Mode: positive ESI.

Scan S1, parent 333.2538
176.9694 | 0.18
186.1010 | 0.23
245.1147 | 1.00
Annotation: Tentative composition C20H33N2O2+. RT 125 s.

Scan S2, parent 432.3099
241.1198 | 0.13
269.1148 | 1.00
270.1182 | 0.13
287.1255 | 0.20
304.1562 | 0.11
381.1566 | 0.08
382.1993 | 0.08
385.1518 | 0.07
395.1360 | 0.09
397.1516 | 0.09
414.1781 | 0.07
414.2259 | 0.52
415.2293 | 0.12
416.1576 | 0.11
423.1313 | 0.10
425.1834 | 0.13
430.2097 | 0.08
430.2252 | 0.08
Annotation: Tentative composition C26H42NO4+. Much of the strong signal is not assigned to this ion. RT 480 s.

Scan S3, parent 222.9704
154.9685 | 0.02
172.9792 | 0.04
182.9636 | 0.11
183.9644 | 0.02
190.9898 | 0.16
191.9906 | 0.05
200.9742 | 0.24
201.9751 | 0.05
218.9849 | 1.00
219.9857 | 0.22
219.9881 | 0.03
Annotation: Reads as inorganic or metal-containing ion. Estimated probability 0.65. RT 90 s.

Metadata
Source given for the study: environmental samples
Method: laboratory 23
Extract: PPL solid-phase extraction
Material: algae extract 45% in marine DOM
Study: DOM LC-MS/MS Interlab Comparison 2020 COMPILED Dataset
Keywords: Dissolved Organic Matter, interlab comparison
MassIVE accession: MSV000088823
